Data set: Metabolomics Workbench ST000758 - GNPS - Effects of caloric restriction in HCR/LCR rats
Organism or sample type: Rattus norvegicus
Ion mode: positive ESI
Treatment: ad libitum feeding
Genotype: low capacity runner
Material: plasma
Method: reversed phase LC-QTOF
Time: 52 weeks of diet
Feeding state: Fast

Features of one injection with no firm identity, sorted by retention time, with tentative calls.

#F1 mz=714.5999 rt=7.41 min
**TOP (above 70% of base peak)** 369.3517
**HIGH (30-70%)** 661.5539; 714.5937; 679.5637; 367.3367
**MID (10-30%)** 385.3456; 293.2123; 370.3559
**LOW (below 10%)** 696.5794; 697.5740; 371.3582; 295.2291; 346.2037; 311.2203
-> Losses from the precursor: H2O + NH3 to 679.5637. Candidate ion formulas, none certain: C40H80N3O7+ (score 0.31, explains 91%); C43H81NNaO5+ (score 0.08, explains 86%).

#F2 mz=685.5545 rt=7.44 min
**TOP (above 70% of base peak)** 383.3310 [C27H43O+]; 685.5547 [precursor]
**HIGH (30-70%)** 369.3512 [C27H45+]
**LOW (below 10%)** 667.5451 [C47H71O2+ (H2O lost)]
-> Best ion formula, uncertain: C47H73O3+. Another ion of the same compound would help confirm this.

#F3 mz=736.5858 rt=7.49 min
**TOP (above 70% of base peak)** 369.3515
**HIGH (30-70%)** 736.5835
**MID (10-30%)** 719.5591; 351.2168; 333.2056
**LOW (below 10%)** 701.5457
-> Candidate ion formulas, none certain: C42H78N3O7+ (score 0.16, explains 84%).

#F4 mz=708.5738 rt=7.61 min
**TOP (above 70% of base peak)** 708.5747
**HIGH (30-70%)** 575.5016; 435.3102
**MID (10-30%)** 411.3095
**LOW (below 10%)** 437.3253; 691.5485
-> Candidate ion formulas, none certain: C40H79NNaO7+ (score 0.14, explains 91%).

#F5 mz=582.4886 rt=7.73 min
**TOP (above 70% of base peak)** 369.3514 [C27H45+]; 383.3692 [C28H47+]
**MID (10-30%)** 565.4622 [C38H61O3+ (NH3 lost)]; 370.3591 [C27H46+•]; 582.4948 [precursor]; 565.5858; 565.5655; 197.1178 [C11H17O3+]; 243.2105 [C18H27+]
**LOW (below 10%)** 183.1046; 371.3622; 175.1495 [C13H19+]; 135.1204; 147.1195; 161.1325 [C12H17+]; 281.2968; 179.1061; 109.1006 [C8H13+]
-> Best ion formula, uncertain: C38H64NO3+.

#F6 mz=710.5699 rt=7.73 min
**TOP (above 70% of base peak)** 369.3509 [C27H45+]
**HIGH (30-70%)** 710.5745 [precursor]
**MID (10-30%)** 307.1910 [C18H27O4+]
**LOW (below 10%)** 325.2001; 549.4912 [C35H65O4+]; 437.3267 [C26H45O5+]; 693.5490 [C45H73O5+ (NH3 lost)]; 465.3575 [C28H49O5+]; 577.5107
-> Best ion formula, uncertain: C45H76NO5+.

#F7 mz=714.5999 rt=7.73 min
**TOP (above 70% of base peak)** 369.3510 [C27H45+]
**HIGH (30-70%)** 714.5997 [precursor]
**MID (10-30%)** 697.5756 [C45H77O5+ (NH3 lost)]
**LOW (below 10%)** 329.2319 [C18H33O5+]; 311.2221 [C18H31O4+]; 679.5638
-> A weak lead: CE 18:2;O3, C45H76O5, [M+NH4]+.

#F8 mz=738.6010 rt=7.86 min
**TOP (above 70% of base peak)** 369.3520 [C27H45+]
**MID (10-30%)** 738.6020 [precursor]; 703.5649 [C47H75O4+ (H2O + NH3 lost)]; 335.2222 [C20H31O4+]
**LOW (below 10%)** 317.2116 [C20H29O3+]; 685.5546 [C47H73O3+ (2 H2O + NH3 lost)]
-> [M+NH4]+ of C47H76O5; a weak lead is CCCCCC(O)C=CC1C(O)CC(=O)C1CC=CCCCC(=O)OC1CCC2(C)C(=CCC3C2CCC2(C)C(C(C)CCCC(C)C)CCC32)C1 or something close to it. Class: Steroids and steroid derivatives.
Candidates for C47H76O5 [M+NH4]+, with the chance of each: CCCCCC(O)C=CC1C(O)CC(=O)C1CC=CCCCC(=O)OC1CCC2(C)C(=CCC3C2CCC2(C)C(C(C)CCCC(C)C)CCC32)C1, p=0.30; other, p=0.70

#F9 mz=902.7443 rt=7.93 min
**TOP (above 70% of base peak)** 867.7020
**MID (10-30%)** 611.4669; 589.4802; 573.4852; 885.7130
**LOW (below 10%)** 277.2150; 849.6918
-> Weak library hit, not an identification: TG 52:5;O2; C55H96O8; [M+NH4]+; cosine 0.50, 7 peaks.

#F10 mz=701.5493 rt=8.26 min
**TOP (above 70% of base peak)** 369.3521 [C27H45+]
**HIGH (30-70%)** 333.2079 [C20H29O4+]
**MID (10-30%)** 370.3539; 683.5568; 315.2004; 332.2176; 314.2145
**LOW (below 10%)** 683.5353; 383.3701 [C28H47+]; 215.1819; 243.2148; 287.2752 [C21H35+]; 259.2472; 147.1163 [C11H15+]; 233.2265 [C17H29+]
-> Best ion formula, uncertain: C47H73O4+. Another ion of the same compound would help confirm this.

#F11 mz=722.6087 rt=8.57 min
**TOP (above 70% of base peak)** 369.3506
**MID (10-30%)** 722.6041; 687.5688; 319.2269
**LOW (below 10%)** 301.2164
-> The ion is C47H80NO4+.

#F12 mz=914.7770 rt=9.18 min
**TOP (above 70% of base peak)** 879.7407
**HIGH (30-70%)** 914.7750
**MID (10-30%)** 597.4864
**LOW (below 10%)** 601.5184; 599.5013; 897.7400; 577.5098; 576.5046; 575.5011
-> The ion is C57H104NO7+. This scan alone may not settle the call.

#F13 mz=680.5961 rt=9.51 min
**TOP (above 70% of base peak)** 369.3517 [C27H45+]
**HIGH (30-70%)** 295.2276 [C18H31O3+]
**MID (10-30%)** 663.5686; 277.2166 [C18H29O2+]
-> [M+NH4]+ of C45H74O3; a weak lead is CCCc1oc(CCCCCCCCC(=O)OC2CCC3(C)C(=CCC4C3CCC3(C)C(C(C)CCCC(C)C)CCC43)C2)c(C)c1C or something close to it. Class: Steroids and steroid derivatives.
Candidates for C45H74O3 [M+NH4]+, with the chance of each: CCCCCc1oc(CCCCCCC(=O)OC2CCC3(C)C(=CCC4C3CCC3(C)C(C(C)CCCC(C)C)CCC43)C2)c(C)c1C, p=0.14; CCCc1oc(CCCCCCCCC(=O)OC2CCC3(C)C(=CCC4C3CCC3(C)C(C(C)CCCC(C)C)CCC43)C2)c(C)c1C, p=0.10; other, p=0.76

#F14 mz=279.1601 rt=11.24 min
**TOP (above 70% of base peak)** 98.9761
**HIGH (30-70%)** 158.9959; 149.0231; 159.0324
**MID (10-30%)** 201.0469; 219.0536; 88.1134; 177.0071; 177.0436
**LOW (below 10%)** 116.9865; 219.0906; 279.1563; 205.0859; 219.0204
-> Probably not a sample metabolite as such: calcium adduct ion, CaC10H27N2O4+.

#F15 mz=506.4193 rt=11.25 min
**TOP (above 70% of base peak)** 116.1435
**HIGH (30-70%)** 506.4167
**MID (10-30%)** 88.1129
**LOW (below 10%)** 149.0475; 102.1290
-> Candidate ion formulas, none certain: C31H56NO4+ (score 0.75, explains 70%). Top candidate: [M+H]+ of C31H55NO4. If C31H56NO4+: assigned ions: 116.1435 C7H18N+, 102.1290 C6H16N+, 88.1129 C5H14N+.

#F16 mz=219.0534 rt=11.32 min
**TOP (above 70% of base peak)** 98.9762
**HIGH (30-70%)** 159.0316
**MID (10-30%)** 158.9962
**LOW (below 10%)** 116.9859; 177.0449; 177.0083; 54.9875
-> Likely metal adduct ion.

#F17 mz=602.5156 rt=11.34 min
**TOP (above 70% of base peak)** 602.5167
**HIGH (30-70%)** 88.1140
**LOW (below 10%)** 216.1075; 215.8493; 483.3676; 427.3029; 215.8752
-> Best ion formula, uncertain: C38H68NO4+. This scan alone may not settle the call.

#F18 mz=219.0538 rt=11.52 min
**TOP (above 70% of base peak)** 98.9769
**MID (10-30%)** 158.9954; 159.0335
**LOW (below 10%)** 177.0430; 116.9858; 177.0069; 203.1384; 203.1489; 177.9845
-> Likely metal adduct ion.

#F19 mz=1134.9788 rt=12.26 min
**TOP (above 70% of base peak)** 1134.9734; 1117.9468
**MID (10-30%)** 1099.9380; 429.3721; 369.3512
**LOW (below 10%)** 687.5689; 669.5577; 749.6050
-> Best ion formula, uncertain: C71H133KNO6+. Another ion of the same compound would help confirm this.

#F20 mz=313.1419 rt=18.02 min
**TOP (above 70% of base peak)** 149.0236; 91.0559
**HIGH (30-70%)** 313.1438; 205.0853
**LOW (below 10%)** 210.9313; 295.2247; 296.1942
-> The ion is C19H21O4+. This scan alone may not settle the call.

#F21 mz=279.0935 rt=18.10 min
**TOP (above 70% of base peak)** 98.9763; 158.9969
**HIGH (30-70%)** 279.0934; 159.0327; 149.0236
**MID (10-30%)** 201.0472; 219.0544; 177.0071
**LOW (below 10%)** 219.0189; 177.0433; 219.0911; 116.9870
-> The ion is C18H16OP+. Much of the strong signal is not assigned to this ion.

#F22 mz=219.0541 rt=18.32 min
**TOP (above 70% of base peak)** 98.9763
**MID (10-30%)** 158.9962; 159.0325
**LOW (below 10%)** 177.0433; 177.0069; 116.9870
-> Likely metal adduct ion.

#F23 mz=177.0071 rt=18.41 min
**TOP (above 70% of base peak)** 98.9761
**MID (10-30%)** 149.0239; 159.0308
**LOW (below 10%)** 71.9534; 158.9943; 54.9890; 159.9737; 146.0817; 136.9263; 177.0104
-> Likely metal adduct ion.

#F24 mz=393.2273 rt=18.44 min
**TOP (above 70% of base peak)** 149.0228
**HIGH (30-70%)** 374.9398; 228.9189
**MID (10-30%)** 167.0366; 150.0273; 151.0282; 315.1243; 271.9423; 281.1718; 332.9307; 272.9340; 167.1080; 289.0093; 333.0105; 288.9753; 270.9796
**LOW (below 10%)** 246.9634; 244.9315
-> Best ion formula, uncertain: C22H33O6+. This scan alone may not settle the call.
